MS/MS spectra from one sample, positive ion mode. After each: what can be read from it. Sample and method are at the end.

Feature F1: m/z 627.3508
86.096 12, 120.081 35, 127.087 118 <C6H11N2O+>, 155.082 146 <C7H11N2O2+>
183.149 26, 217.134 108 <C13H17N2O+>, 229.155 563 <C11H21N2O3+>, 240.171 10
245.129 82 <C14H17N2O2+>, 252.134 27, 269.150 11, 270.145 29
286.176 201 <C13H24N3O4+>, 337.224 45 <C17H29N4O3+>, 342.181 11, 365.218 20
383.229 921 <C18H31N4O5+>, 399.203 39 <C21H27N4O4+>, 530.298 50 <C27H40N5O6+ (loss of C5H7NO)>, 609.340 18
627.350 999 <C32H47N6O7+ (precursor)>
[M+H]+ of C32H46N6O7; a weak lead is Isoleucine, L-prolyl-phenylalanyl-prolylglycyl-prolyl-, CCC(C)C(NC(=O)C1CCCN1C(=O)CNC(=O)C1CCCN1C(=O)C(Cc1ccccc1)NC(=O)C1CCCN1)C(=O)O or something close to it. Likely class: Polypeptides. Retention 6.9 min.
Candidates for C32H46N6O7 [M+H]+, with the chance of each: Isoleucine, L-prolyl-phenylalanyl-prolylglycyl-prolyl-, CCC(C)C(NC(=O)C1CCCN1C(=O)CNC(=O)C1CCCN1C(=O)C(Cc1ccccc1)NC(=O)C1CCCN1)C(=O)O: 54%; CC(C)CC(NC(=O)C1CCCN1C(=O)CNC(=O)C1CCCN1C(=O)C(Cc1ccccc1)NC(=O)C1CCCN1)C(=O)O (in silico): 3%; not listed: 43%

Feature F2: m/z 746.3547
83.039 169, 84.081 114 <C5H10N+>, 129.103 105 <C6H13N2O+>, 130.087 66 <C6H12NO2+>
147.114 103 <C6H15N2O2+>, 167.082 120, 195.078 88, 217.135 410
218.138 253 <C10H20NO4+>, 226.156 183, 227.160 69, 244.167 705
245.130 44, 245.170 253, 259.076 131, 260.080 54
292.131 79 <C15H14N7+>, 293.135 35, 328.135 41, 356.130 59
357.133 37, 412.209 52, 476.207 51, 488.290 47
489.293 104, 632.341 66, 682.360 46, 683.363 999 <C34H49N7O8+•>
Likely formula C35H51N7O9S ([M+H]+, ion C35H52N7O9S+). Retention 6.5 min.
Candidates for C35H51N7O9S [M+H]+, with the chance of each: CS(=O)CCC(NC(=O)C1CCC(=O)N1)C(=O)N1CCCC1C(=O)NC(Cc1ccccc1)C(=O)N1CCCC1C(=O)NC(CCCCN)C(=O)O (in silico): 18%; not listed: 82%

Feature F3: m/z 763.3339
84.081 13 <C5H10N+>, 129.102 19 <C6H13N2O+>, 130.086 8 <C6H12NO2+>, 138.055 9 <C7H8NO2+>
147.113 18 <C6H15N2O2+>, 148.079 9, 148.083 8, 166.050 12 <C8H8NO3+>
184.061 26 <C8H10NO4+>, 194.045 9 <C9H8NO4+>, 212.055 53 <C9H10NO5+>, 217.133 25 <C13H17N2O+>
226.155 27 <C11H20N3O2+>, 244.166 146 <C11H22N3O3+>, 276.054 49 <C10H14NO6S+>, 281.113 13 <C13H17N2O5+>
309.108 34 <C14H17N2O6+>, 345.112 93, 373.107 29, 428.182 25
456.177 12, 486.272 6, 488.287 9, 492.181 23
520.175 10 <C24H30N3O8S+>, 571.324 10 <C29H43N6O6+ (loss of C6H8O5S)>, 699.335 203 <C34H47N6O10+ (loss of CH4OS)>, 763.334 999 <C35H51N6O11S+ (precursor)>
Ion formula probably C35H51N6O11S+. Retention 7.3 min.

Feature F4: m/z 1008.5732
101.071 30 <C4H9N2O+>, 112.062 23, 115.087 44 <C5H11N2O+>, 169.134 23
197.129 42 <C10H17N2O2+>, 198.124 35 <C9H16N3O2+>, 226.119 206 <C10H16N3O3+>, 230.114 41 <C9H16N3O4+>
243.134 26, 307.177 23, 325.187 44, 339.203 124
356.218 20, 371.193 26, 410.277 21, 438.272 51
468.246 189, 539.320 38, 553.335 30, 567.315 187
581.330 109, 635.377 20, 652.404 75, 680.398 233
751.472 38, 779.467 686, 991.547 27, 1008.574 999 <C46H78N11O14+ (precursor)>
[M+H]+ of C46H77N11O14; a weak lead is CCC(C)C(NC(=O)C(CCC(=O)O)NC(=O)C(CC(C)C)NC(=O)C(CCC(N)=O)NC(=O)C1CCCN1C(=O)C(N)C(C)C)C(=O)NC(C(=O)N1CCCC1C(=O)NC(CC(N)=O)C(=O)O)C(C)C or something close to it. Likely class: Peptidomimetics. Retention 7.1 min.
Candidates for C46H77N11O14 [M+H]+, with the chance of each: CCC(C)C(NC(=O)C(CCC(=O)O)NC(=O)C(CC(C)C)NC(=O)C(CCC(N)=O)NC(=O)C1CCCN1C(=O)C(N)C(C)C)C(=O)NC(C(=O)N1CCCC1C(=O)NC(CC(N)=O)C(=O)O)C(C)C: 18%; not listed: 82%

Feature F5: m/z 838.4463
127.087 174 <C6H11N2O+>, 155.082 548 <C7H11N2O2+>, 156.085 158, 183.149 462 <C10H19N2O+>
184.153 180, 217.134 115 <C13H17N2O+>, 218.137 109, 230.114 473 <C9H16N3O4+>
231.117 195, 245.129 108 <C14H17N2O2+>, 246.132 100, 252.135 224 <C12H18N3O3+>
253.138 119, 337.224 721 <C17H29N4O3+>, 338.227 698, 339.230 265
355.162 85, 365.219 389, 366.222 390 <C27H28N+>, 367.225 185
578.302 78, 583.351 97, 594.326 263, 595.328 852 <C36H43N4O4+>
596.331 999 <C29H42N9O5+>, 610.344 193 <C29H48N5O9+>, 611.346 333, 823.427 237
[M+H]+ of C41H59N9O10; a weak lead is CCC(C)C(NC(=O)C1CCCN1C(=O)CNC(=O)C1CCCN1C(=O)C(Cc1ccccc1)NC(=O)C1CCCN1)C(=O)N1CCCC1C(=O)NC(CC(N)=O)C(=O)O or something close to it. Retention 6.6 min.
Candidates for C41H59N9O10 [M+H]+, with the chance of each: CCC(C)C(NC(=O)C1CCCN1C(=O)CNC(=O)C1CCCN1C(=O)C(Cc1ccccc1)NC(=O)C1CCCN1)C(=O)N1CCCC1C(=O)NC(CC(N)=O)C(=O)O: 11%; not listed: 89%

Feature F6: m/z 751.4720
86.096 20, 115.087 47 <C5H11N2O+>, 148.080 15, 169.134 115 <C9H17N2O+>
182.129 12, 183.113 31, 185.165 48 <C10H21N2O+>, 197.128 67 <C10H17N2O2+>
198.124 36, 213.160 72 <C11H21N2O2+>, 226.119 264 <C10H16N3O3+>, 228.134 89 <C10H18N3O3+>
229.118 44 <C10H17N2O4+>, 229.155 38, 244.129 15, 246.145 41 <C10H20N3O4+>
310.213 75 <C16H28N3O3+>, 325.187 19, 326.171 67 <C15H24N3O5+>, 343.198 999 <C15H27N4O5+>
381.286 19, 409.281 72, 422.240 15, 440.250 22
489.235 19, 539.319 566 <C25H43N6O7+>, 634.393 14, 751.471 455 <C36H63N8O9+ (precursor)>
Likely formula C36H62N8O9 ([M+H]+, ion C36H63N8O9+). Retention 7.1 min.

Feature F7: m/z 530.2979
71.068 75, 120.081 80 <C8H10N+>, 121.084 29, 127.087 249 <C6H11N2O+>
128.090 60, 155.082 229 <C7H11N2O2+>, 156.085 67, 183.149 23
184.153 10, 217.134 18, 218.137 18, 229.155 999 <C11H21N2O3+>
230.158 625, 245.129 14, 246.132 16, 274.155 18
275.158 19, 284.140 22, 285.143 32, 302.150 68 <C16H20N3O3+>
303.153 73, 372.212 19, 376.223 46 <C20H30N3O4+ (loss of C7H10N2O2)>, 377.227 120
399.203 14, 400.206 42, 513.290 28
[M+H]+ of C27H39N5O6; a weak lead is CCC(C)C(NC(=O)C1CCCN1C(=O)C(Cc1ccccc1)NC(=O)C1CCCN1C(=O)CN)C(=O)O or something close to it. Likely class: Polypeptides. Retention 7.2 min.
Candidates for C27H39N5O6 [M+H]+, with the chance of each: CCC(C)C(NC(=O)C1CCCN1C(=O)C(Cc1ccccc1)NC(=O)C1CCCN1C(=O)CN)C(=O)O: 30%; CC(C)CC(NC(=O)C1CCCN1C(=O)C(Cc1ccccc1)NC(=O)C1CCCN1C(=O)CN)C(=O)O: 11%; not listed: 59%

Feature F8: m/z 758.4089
120.081 33, 143.118 15, 169.097 14, 171.113 18
183.113 49 <C9H15N2O2+>, 199.108 141 <C9H15N2O3+>, 217.134 175 <C13H17N2O+>, 227.103 310 <C10H15N2O4+>
229.118 86 <C10H17N2O4+>, 245.113 20, 245.129 103 <C14H17N2O2+>, 247.129 38
268.166 47 <C13H22N3O3+>, 273.160 18, 316.166 15, 326.171 37
344.182 999 <C15H26N3O6+>, 374.171 14, 387.239 42 <C21H31N4O3+>, 415.234 69 <C22H31N4O4+>
471.224 32, 491.250 63 <C24H35N4O7+>, 512.287 14, 588.303 934 <C29H42N5O8+ (loss of C8H14N2O2)>
641.330 36, 659.340 29, 740.398 25, 758.408 536 <C37H56N7O10+ (precursor)>
Likely formula C37H55N7O10 ([M+H]+, ion C37H56N7O10+). Likely class: Carboxylic acids and derivatives. Retention 7.2 min.
Candidates for C37H55N7O10 [M+H]+, with the chance of each: CC(NC(=O)C(N)C(C)C)C(=O)N1CCCC1C(=O)NC(Cc1ccccc1)C(=O)N1CCCC1C(=O)NC(CCC(=O)O)C(=O)NC(C(=O)O)C(C)C (in silico): 22%; not listed: 78%

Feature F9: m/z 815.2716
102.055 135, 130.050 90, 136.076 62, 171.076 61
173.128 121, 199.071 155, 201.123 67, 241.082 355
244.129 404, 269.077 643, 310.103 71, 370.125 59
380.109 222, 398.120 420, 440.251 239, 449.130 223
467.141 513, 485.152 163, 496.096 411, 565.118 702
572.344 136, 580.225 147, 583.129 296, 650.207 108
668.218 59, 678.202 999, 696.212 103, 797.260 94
By mass alone: 173.128 C8H17N2O2+, 171.076 C7H11N2O3+, 136.076 C8H10NO+, 130.050 C5H8NO3+, 102.055 C4H8NO2+. No confident formula. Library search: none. Retention 7.0 min.

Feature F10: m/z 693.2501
96.044 64 <C5H6NO+>, 113.071 40 <C5H9N2O+>, 139.087 169 <C7H11N2O+>, 165.066 126 <C8H9N2O2+>
167.082 248 <C8H11N2O2+>, 183.077 37, 199.108 47 <C9H15N2O3+>, 210.124 87 <C10H16N3O2+>
224.103 65 <C10H14N3O3+>, 227.103 181 <C10H15N2O4+>, 229.118 25, 296.124 57 <C13H18N3O5+>
321.156 659 <C15H21N4O4+>, 326.171 86 <C15H24N3O5+>, 344.182 238 <C15H26N3O6+>, 349.151 415 <C16H21N4O5+>
367.161 26, 413.203 31, 450.198 102 <C20H28N5O7+>, 478.193 562
548.176 31, 549.267 46, 576.170 272 <C21H31N5O12P+ (loss of C5H11NO2)>, 577.262 155 <C24H42N4O10P+ (loss of C2N2O4)>
595.272 999 <C26H39N6O10+ (loss of H3PO4)>, 647.244 32, 675.238 77 <C26H40N6O13P+ (loss of H2O)>, 693.249 105 <C26H42N6O14P+ (precursor)>
Ion formula probably C26H42N6O14P+. Retention 6.7 min.
Candidates for C26H41N6O14P [M+H]+, with the chance of each: CC(NC(=O)C1CCC(=O)N1)C(=O)NC(COP(=O)(O)O)C(=O)N1CCCC1C(=O)NC(CCC(=O)O)C(=O)NC(C(=O)O)C(C)C (in silico): 13%; not listed: 87%

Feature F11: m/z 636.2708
86.096 92 <C5H12N+>, 116.071 153 <C5H10NO2+>, 120.081 242 <C8H10N+>, 136.076 148 <C8H10NO+>
196.060 94 <C9H10NO4+>, 217.118 89 <C9H17N2O4+>, 217.134 290 <C13H17N2O+>, 233.128 655 <C13H17N2O2+>
233.165 98 <C14H21N2O+>, 245.128 200 <C14H17N2O2+>, 259.075 65, 261.123 649 <C14H17N2O3+>
261.160 119 <C15H21N2O2+>, 277.085 105, 279.134 81 <C14H19N2O4+>, 314.171 292 <C14H24N3O5+>
315.174 225, 358.213 86, 360.192 347, 376.187 999
428.259 56 <C21H38N3O4S+>, 475.201 86 <C23H31N4O5S+ (loss of C6H11NO4)>, 493.281 95 <C28H37N4O4+ (loss of CH5NO5S)>, 503.196 138 <C24H31N4O6S+ (loss of C5H11NO3)>
521.207 209 <C24H33N4O7S+ (loss of C5H9NO2)>, 521.276 168, 618.332 103, 636.270 107 <C29H42N5O9S+ (precursor)>
Ion formula probably C29H42N5O9S+. This spectrum alone may not be enough to confirm it. Retention 6.9 min.
Candidates for C29H41N5O9S [M+H]+, with the chance of each: CS(=O)CCC(NC(=O)C(N)CCC(=O)O)C(=O)N1CCCC1C(=O)NC(Cc1ccccc1)C(=O)N1CCCC1C(=O)O (in silico): 12%; not listed: 88%

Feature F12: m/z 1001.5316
136.076 159 <C8H10NO+>, 169.134 121 <C9H17N2O+>, 181.097 60 <C9H13N2O2+>, 197.129 94 <C10H17N2O2+>
215.139 87 <C10H19N2O3+>, 227.103 17 <C10H15N2O4+>, 258.109 30 <C10H16N3O5+>, 272.161 32 <C12H22N3O4+>
275.103 31 <C14H15N2O4+>, 280.166 30 <C14H22N3O3+>, 292.129 112 <C14H18N3O4+>, 310.213 63 <C16H28N3O3+>
338.135 17, 360.192 18, 367.234 36, 385.245 26
404.146 17, 421.172 74, 421.245 20, 489.235 18
581.366 240, 617.293 92, 702.382 19, 710.408 64
730.377 295, 787.399 249 <C37H55N8O11+>, 983.520 21 <C47H71N10O13+ (loss of H2O)>, 1001.531 999 <C47H73N10O14+ (precursor)>
[M+H]+ of C47H72N10O14; a weak lead is CC(C)CC(NC(=O)C(NC(=O)C1CCCN1C(=O)C(CCC(=O)O)NC(=O)C(CCC(N)=O)NC(=O)C(N)Cc1ccc(O)cc1)C(C)C)C(=O)NCC(=O)N1CCCC1C(=O)NC(C(=O)O)C(C)C or something close to it. Retention 6.9 min.
Candidates for C47H72N10O14 [M+H]+, with the chance of each: CC(C)CC(NC(=O)C(NC(=O)C1CCCN1C(=O)C(CCC(=O)O)NC(=O)C(CCC(N)=O)NC(=O)C(N)Cc1ccc(O)cc1)C(C)C)C(=O)NCC(=O)N1CCCC1C(=O)NC(C(=O)O)C(C)C: 37%; not listed: 63%

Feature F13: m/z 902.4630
120.081 193 <C8H10N+>, 125.071 18, 167.082 69 <C8H11N2O2+>, 183.149 18
184.108 41 <C8H14N3O2+>, 195.076 40 <C9H11N2O3+>, 201.124 32, 212.103 247 <C9H14N3O3+>
217.097 24, 229.155 530 <C11H21N2O3+>, 235.108 25, 309.144 36
326.171 20, 332.124 82 <C16H18N3O5+>, 343.198 32, 350.135 157 <C16H20N3O6+>
423.224 19, 435.224 65, 440.251 919, 447.188 42
463.219 69, 553.334 21, 560.272 30, 657.288 24
674.314 178 <C31H44N7O10+>, 884.452 32, 885.436 40 <C42H61N8O13+ (loss of NH3)>, 902.462 999 <C42H64N9O13+ (precursor)>
[M+H]+ of C42H63N9O13; a weak lead is CCC(C)C(NC(=O)C1CCCN1C(=O)C(CC(N)=O)NC(=O)C1CCCN1C(=O)C(NC(=O)C(CC(=O)O)NC(=O)C(CO)NC(=O)C(N)Cc1ccccc1)C(C)CC)C(=O)O or something close to it. Likely class: Peptidomimetics. Retention 7.2 min.
Candidates for C42H63N9O13 [M+H]+, with the chance of each: CCC(C)C(NC(=O)C1CCCN1C(=O)C(CC(N)=O)NC(=O)C1CCCN1C(=O)C(NC(=O)C(CC(=O)O)NC(=O)C(CO)NC(=O)C(N)Cc1ccccc1)C(C)CC)C(=O)O: 28%; not listed: 72%

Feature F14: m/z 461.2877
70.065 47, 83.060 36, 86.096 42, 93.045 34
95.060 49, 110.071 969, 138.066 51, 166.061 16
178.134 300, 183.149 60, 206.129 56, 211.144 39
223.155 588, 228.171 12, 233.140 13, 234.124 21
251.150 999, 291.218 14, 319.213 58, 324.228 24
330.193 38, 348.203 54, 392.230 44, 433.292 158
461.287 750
Precursor loses CO to 433.292. By mass alone: 138.066 C6H8N3O+, 110.071 C5H8N3+. Tentative formulas, best first: C23H37N6O4+ 0.31. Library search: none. Retention 6.8 min.

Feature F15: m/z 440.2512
70.065 601 <C4H8N+>, 86.096 29, 87.055 11, 97.076 11
122.060 22, 125.071 77 <C6H9N2O+>, 139.087 20, 167.082 146 <C8H11N2O2+>
183.149 29, 184.108 102 <C8H14N3O2+>, 195.076 90 <C9H11N2O3+>, 201.123 23
212.103 481 <C9H14N3O3+>, 229.155 999 <C11H21N2O3+>, 239.139 33, 264.134 36
267.134 30, 292.129 22, 309.144 63 <C15H21N2O5+ (loss of C5H13N3O)>, 309.156 15
325.187 12, 326.171 34, 343.198 43 <C15H27N4O5+ (loss of C5H7NO)>, 377.219 24
423.224 31, 440.250 403 <C20H34N5O6+ (precursor)>
Ion formula probably C20H34N5O6+. This spectrum alone may not be enough to confirm it. Retention 6.6 min.
Candidates for C20H33N5O6 [M+H]+, with the chance of each: CC(C)C(NC(=O)C1CCCN1)C(=O)N1CCCC1C(=O)NC(CCC(N)=O)C(=O)O (in silico): 8%; CC(C)C(N)C(=O)N1CCCC1C(=O)N1CCCC1C(=O)NC(CCC(N)=O)C(=O)O (in silico): 3%; not listed: 89%

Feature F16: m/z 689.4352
83.060 11, 86.096 17, 93.045 9, 95.060 20 <C5H7N2+>
110.071 215 <C5H8N3+>, 138.066 14, 166.061 6, 178.134 100 <C10H16N3+>
183.149 46 <C10H19N2O+>, 206.129 15, 211.144 38 <C11H19N2O2+>, 223.155 164 <C11H19N4O+>
229.155 473 <C11H21N2O3+>, 234.124 11, 251.150 243 <C12H19N4O2+>, 308.197 5
319.213 8, 324.228 7, 330.193 8, 342.239 15
348.203 7, 364.235 13, 433.292 13, 439.292 192
461.287 97 <C23H37N6O4+>, 552.376 16, 689.435 999 <C34H57N8O7+ (precursor)>
[M+H]+ of C34H56N8O7; a weak lead is CC(C)CC(N)C(=O)NC(Cc1cnc[nH]1)C(=O)NC(CC(C)C)C(=O)N1CCCC1C(=O)NC(CC(C)C)C(=O)N1CCCC1C(=O)O or something close to it. Retention 6.8 min.
Candidates for C34H56N8O7 [M+H]+, with the chance of each: CC(C)CC(N)C(=O)NC(Cc1cnc[nH]1)C(=O)NC(CC(C)C)C(=O)N1CCCC1C(=O)NC(CC(C)C)C(=O)N1CCCC1C(=O)O: 37%; not listed: 63%

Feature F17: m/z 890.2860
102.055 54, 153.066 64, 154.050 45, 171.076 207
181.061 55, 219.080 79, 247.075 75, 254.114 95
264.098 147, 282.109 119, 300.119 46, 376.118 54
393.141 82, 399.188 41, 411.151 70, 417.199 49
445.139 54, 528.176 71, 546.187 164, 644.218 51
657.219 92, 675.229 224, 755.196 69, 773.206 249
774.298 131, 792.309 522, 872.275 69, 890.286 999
Precursor loses H2O to 872.275, H3PO4 to 792.309. By mass alone: 171.076 C7H11N2O3+, 154.050 C7H8NO3+, 153.066 C7H9N2O2+, 102.055 C4H8NO2+. No confident formula. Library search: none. Retention 6.4 min.

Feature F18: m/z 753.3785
84.044 26, 86.096 31, 115.087 165 <C5H11N2O+>, 118.086 25
198.124 64 <C9H16N3O2+>, 212.103 25, 226.119 655 <C10H16N3O3+>, 229.118 26
241.082 20, 258.108 50 <C10H16N3O5+>, 310.140 27, 327.166 58 <C14H23N4O5+>
338.135 75 <C15H20N3O6+>, 351.203 21, 355.161 575, 357.177 63
375.188 21, 379.198 59, 396.224 104 <C18H30N5O5+>, 437.203 30
454.230 114 <C20H32N5O7+>, 455.214 154, 472.240 999 <C20H34N5O8+>, 507.256 276 <C23H35N6O7+>
585.325 35, 636.299 592 <C28H42N7O10+ (loss of C5H11NO2)>, 735.367 100 <C33H51N8O11+ (loss of H2O)>, 753.378 96 <C33H53N8O12+ (precursor)>
Likely formula C33H52N8O12 ([M+H]+, ion C33H53N8O12+). Retention 7.1 min.

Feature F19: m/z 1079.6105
183.149 101 <C10H19N2O+>, 200.139 69 <C9H18N3O2+>, 211.144 59 <C11H19N2O2+>, 215.139 76 <C10H19N2O3+>
308.197 118 <C16H26N3O3+>, 309.200 81, 391.234 47, 392.237 54
409.245 76, 410.248 75 <C29H32NO+>, 537.303 52, 538.307 75
539.309 51, 620.341 50, 621.344 93, 622.346 83
638.351 62, 639.354 149, 640.357 127, 765.434 49
766.436 84, 836.477 80 <C40H66N7O12+>, 852.483 93, 853.486 459
854.489 999, 866.482 174, 867.484 417, 1063.606 125
Ion formula probably C49H83N12O15+. Retention 7.0 min.

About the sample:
Sample origin: Escherichia coli
Acquired on: Orbitrap Fusion Lumos
Preparation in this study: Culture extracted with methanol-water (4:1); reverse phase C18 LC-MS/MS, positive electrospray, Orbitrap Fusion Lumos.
Sample: bile acid set: conjugated (TG); strain: BL21(DE3); extract: methanol-water (4:1); method: C18 reverse phase, positive ESI, Orbitrap Fusion Lumos; treatment: taurocholic acid and glycocholic acid; material: bacterial culture; genotype: expressing Bifidobacterium bile salt hydrolase
Data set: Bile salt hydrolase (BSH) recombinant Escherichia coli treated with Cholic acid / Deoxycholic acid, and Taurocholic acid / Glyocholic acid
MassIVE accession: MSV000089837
